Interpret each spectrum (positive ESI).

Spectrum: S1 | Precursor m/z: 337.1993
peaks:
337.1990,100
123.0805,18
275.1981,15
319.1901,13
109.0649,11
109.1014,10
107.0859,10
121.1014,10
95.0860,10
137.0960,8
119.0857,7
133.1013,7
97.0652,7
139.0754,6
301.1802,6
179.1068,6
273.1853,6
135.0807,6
Losses from the precursor: H2O to 319.1901. By mass alone: 135.0807 C9H11O+, 133.1013 C10H13+, 119.0857 C9H11+, 109.1014 C8H13+, 109.0649 C7H9O+, 107.0859 C8H11+, 97.0652 C6H9O+, 95.0860 C7H11+. Retention 8.2 min.

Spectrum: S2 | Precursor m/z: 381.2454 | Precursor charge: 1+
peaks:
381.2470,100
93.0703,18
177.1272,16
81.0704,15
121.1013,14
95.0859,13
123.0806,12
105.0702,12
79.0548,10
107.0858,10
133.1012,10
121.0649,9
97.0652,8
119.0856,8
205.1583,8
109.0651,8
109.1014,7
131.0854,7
By mass alone: 133.1012 C10H13+, 131.0854 C10H11+, 121.0649 C8H9O+, 119.0856 C9H11+, 109.1014 C8H13+, 109.0651 C7H9O+, 107.0858 C8H11+, 105.0702 C8H9+, 97.0652 C6H9O+, 95.0859 C7H11+, 93.0703 C7H9+, 81.0704 C6H9+, 79.0548 C6H7+. Ranked ion formulas (unconfirmed): C22H37O3S+, score 0.49. Retention 8.2 min.

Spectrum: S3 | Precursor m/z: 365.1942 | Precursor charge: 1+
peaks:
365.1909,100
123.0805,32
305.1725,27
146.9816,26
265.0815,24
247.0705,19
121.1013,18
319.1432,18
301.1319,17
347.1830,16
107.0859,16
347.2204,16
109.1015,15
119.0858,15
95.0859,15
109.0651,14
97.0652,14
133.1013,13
By mass alone: 133.1013 C10H13+, 119.0858 C9H11+, 109.1015 C8H13+, 109.0651 C7H9O+, 107.0859 C8H11+, 97.0652 C6H9O+, 95.0859 C7H11+. Retention 8.3 min.

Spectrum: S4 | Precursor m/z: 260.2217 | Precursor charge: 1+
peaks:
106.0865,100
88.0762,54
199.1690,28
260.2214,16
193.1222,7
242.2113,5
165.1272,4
[M+H]+ of C14H29NO3, probably N,N-bis(2-hydroxyethyl)decanamide, CCCCCCCCCC(=O)N(CCO)CCO. Class: Fatty Acyls. Estimated probability 0.77. Retention 8.3 min.
Assigned peaks: 260.2214 precursor; 242.2113 C14H28NO2+ (H2O lost); 199.1690 C12H23O2+ (C2H7NO lost); 106.0865 C4H12NO2+ (*N(CCO)CCO); 88.0762 C4H10NO+
Ranked candidates for C14H29NO3 [M+H]+: 0.77 N,N-bis(2-hydroxyethyl)decanamide, CCCCCCCCCC(=O)N(CCO)CCO; 0.23 not listed

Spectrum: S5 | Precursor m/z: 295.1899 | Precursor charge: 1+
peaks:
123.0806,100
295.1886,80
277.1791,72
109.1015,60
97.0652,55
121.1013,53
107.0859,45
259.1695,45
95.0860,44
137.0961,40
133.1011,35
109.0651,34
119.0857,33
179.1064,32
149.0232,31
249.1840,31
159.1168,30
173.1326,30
Losses from the precursor: H2O to 277.1791, 2 H2O to 259.1695, CH2O2 to 249.1840. By mass alone: 173.1326 C13H17+, 159.1168 C12H15+, 133.1011 C10H13+, 119.0857 C9H11+, 109.1015 C8H13+, 109.0651 C7H9O+, 107.0859 C8H11+, 97.0652 C6H9O+, 95.0860 C7H11+. Retention 8.3 min.

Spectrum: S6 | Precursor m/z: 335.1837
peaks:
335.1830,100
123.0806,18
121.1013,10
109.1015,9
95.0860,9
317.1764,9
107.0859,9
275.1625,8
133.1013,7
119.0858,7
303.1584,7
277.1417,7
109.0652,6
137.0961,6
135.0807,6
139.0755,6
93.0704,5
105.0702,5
Tentative composition C17H28NaO5+. Estimated probability 0.72. Retention 8.3 min.
Assigned peaks: 335.1830 precursor; 277.1417 C14H22NaO4+ (C3H6O lost); 275.1625 C15H24NaO3+ (C2H4O2 lost); 139.0755 C8H11O2+; 135.0807 C9H11O+; 133.1013 C10H13+; 119.0858 C9H11+; 109.1015 C8H13+; 109.0652 C7H9O+; 107.0859 C8H11+; 105.0702 C8H9+; 95.0860 C7H11+; 93.0704 C7H9+

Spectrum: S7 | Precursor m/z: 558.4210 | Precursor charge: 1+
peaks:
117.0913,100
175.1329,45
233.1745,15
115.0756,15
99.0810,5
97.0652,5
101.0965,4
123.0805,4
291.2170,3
Tentatively PPG (9), CC(O)COC(C)COC(C)COC(C)COC(C)COC(C)COC(C)COC(C)COC(C)CO (C27H56O10, [M+NH4]+). Class: Organooxygen compounds. Estimated probability 0.66. Retention 8.3 min.
Assigned peaks: 233.1745 C12H25O4+; 175.1329 C9H19O3+; 117.0913 C6H13O2+; 115.0756 C6H11O2+; 101.0965 C6H13O+; 99.0810 C6H11O+; 97.0652 C6H9O+
Ranked candidates for C27H56O10 [M+NH4]+: 0.66 PPG (9), CC(O)COC(C)COC(C)COC(C)COC(C)COC(C)COC(C)COC(C)COC(C)CO; 0.34 not listed

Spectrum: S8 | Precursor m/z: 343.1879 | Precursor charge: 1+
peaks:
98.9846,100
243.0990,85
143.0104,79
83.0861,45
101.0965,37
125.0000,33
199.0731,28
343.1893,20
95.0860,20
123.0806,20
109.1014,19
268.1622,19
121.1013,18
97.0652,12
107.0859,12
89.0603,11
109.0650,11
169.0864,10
Tentatively bis(2-butoxyethyl) 2-hydroxyethyl phosphate, CCCCOCCOP(=O)(OCCO)OCCOCCCC (C14H31O7P, [M+H]+). Class: Organic phosphoric acids and derivatives. Estimated probability 0.58. Retention 8.3 min.
Assigned peaks: 343.1893 precursor; 243.0990 C8H20O6P+; 199.0731 C6H16O5P+; 169.0864 C9H13O3+; 143.0104 C2H8O5P+; 125.0000 C2H6O4P+; 109.1014 C8H13+; 109.0650 C7H9O+; 107.0859 C8H11+; 101.0965 C6H13O+; 98.9846 H4O4P+; 97.0652 C6H9O+; 95.0860 C7H11+; 89.0603 C4H9O2+; 83.0861 C6H11+
Ranked candidates for C14H31O7P [M+H]+: 0.58 bis(2-butoxyethyl) 2-hydroxyethyl phosphate, CCCCOCCOP(=O)(OCCO)OCCOCCCC; 0.05 CCCCOCCOCCOP(=O)(O)OCCOCCCC (in silico); 0.37 not listed

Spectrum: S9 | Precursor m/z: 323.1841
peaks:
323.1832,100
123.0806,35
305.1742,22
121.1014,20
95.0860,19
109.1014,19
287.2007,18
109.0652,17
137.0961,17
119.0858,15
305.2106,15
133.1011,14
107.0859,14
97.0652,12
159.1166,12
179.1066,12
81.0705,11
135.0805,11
Losses from the precursor: H2O to 305.1742. By mass alone: 135.0805 C9H11O+, 133.1011 C10H13+, 119.0858 C9H11+, 109.1014 C8H13+, 109.0652 C7H9O+, 107.0859 C8H11+, 97.0652 C6H9O+, 95.0860 C7H11+, 81.0705 C6H9+. Retention 8.3 min.

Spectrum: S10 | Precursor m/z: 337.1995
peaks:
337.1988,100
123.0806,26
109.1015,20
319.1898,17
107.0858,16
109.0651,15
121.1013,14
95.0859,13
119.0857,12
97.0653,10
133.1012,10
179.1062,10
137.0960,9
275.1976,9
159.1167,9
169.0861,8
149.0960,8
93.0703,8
Losses from the precursor: H2O to 319.1898. By mass alone: 159.1167 C12H15+, 149.0960 C10H13O+, 133.1012 C10H13+, 119.0857 C9H11+, 109.1015 C8H13+, 109.0651 C7H9O+, 107.0858 C8H11+, 97.0653 C6H9O+, 95.0859 C7H11+, 93.0703 C7H9+. Retention 8.3 min.

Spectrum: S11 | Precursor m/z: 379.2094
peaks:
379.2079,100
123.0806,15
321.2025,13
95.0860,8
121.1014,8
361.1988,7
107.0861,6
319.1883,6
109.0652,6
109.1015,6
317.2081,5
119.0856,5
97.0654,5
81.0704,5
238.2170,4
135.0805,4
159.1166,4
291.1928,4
Losses from the precursor: H2O to 361.1988, C2H4O2 to 319.1883. By mass alone: 159.1166 C12H15+, 135.0805 C9H11O+, 119.0856 C9H11+, 109.1015 C8H13+, 109.0652 C7H9O+, 107.0861 C8H11+, 97.0654 C6H9O+, 95.0860 C7H11+, 81.0704 C6H9+. Retention 8.3 min.

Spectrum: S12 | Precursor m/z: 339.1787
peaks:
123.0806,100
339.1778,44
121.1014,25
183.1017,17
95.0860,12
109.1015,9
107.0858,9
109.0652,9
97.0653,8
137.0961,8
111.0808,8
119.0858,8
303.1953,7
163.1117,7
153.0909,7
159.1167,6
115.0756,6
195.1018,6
By mass alone: 163.1117 C11H15O+, 159.1167 C12H15+, 119.0858 C9H11+, 115.0756 C6H11O2+, 111.0808 C7H11O+, 109.1015 C8H13+, 109.0652 C7H9O+, 107.0858 C8H11+, 97.0653 C6H9O+, 95.0860 C7H11+. Ranked ion formulas (unconfirmed): C12H28N4O5P+, score 0.18. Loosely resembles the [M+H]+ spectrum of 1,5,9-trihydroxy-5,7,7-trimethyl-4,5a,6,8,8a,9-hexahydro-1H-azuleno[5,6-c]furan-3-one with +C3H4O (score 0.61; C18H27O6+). Retention 8.4 min.

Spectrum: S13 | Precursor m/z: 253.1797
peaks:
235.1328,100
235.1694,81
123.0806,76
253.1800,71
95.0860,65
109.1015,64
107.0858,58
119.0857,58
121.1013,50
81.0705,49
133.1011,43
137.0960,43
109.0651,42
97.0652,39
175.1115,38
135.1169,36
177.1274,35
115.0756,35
Likely formula C15H24O3 ([M+H]+, ion C15H25O3+). Estimated probability 0.94. Retention 8.4 min.
Assigned peaks: 253.1800 precursor; 235.1694 C15H23O2+ (H2O lost); 177.1274 C12H17O+ (C3H8O2 lost); 175.1115 C12H15O+ (C3H10O2 lost); 135.1169 C10H15+; 133.1011 C10H13+; 119.0857 C9H11+; 115.0756 C6H11O2+; 109.1015 C8H13+; 109.0651 C7H9O+; 107.0858 C8H11+; 97.0652 C6H9O+; 95.0860 C7H11+; 81.0705 C6H9+

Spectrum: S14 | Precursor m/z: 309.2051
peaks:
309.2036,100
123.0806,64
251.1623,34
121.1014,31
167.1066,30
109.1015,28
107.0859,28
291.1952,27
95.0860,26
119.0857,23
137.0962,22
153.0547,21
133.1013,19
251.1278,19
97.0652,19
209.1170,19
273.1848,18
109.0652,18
Losses from the precursor: H2O to 291.1952, 2 H2O to 273.1848. By mass alone: 153.0547 C8H9O3+, 133.1013 C10H13+, 119.0857 C9H11+, 109.1015 C8H13+, 109.0652 C7H9O+, 107.0859 C8H11+, 97.0652 C6H9O+, 95.0860 C7H11+. Retention 8.4 min.

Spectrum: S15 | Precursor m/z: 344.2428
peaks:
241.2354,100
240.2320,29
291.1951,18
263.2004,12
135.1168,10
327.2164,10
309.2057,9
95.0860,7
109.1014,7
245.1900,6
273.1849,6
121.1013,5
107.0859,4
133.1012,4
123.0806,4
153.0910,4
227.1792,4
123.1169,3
Composition C18H34NO5+; not identified further. Retention 8.4 min.

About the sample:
Source given for the study: environmental samples
Mass spectrometer: Q Exactive
Study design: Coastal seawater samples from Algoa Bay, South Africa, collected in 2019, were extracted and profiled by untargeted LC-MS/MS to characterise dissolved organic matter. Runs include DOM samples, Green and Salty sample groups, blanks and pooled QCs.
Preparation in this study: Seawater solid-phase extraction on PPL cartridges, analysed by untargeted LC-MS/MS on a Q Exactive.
Extract: PPL solid-phase extraction
Material: coastal sea water DOM
Study: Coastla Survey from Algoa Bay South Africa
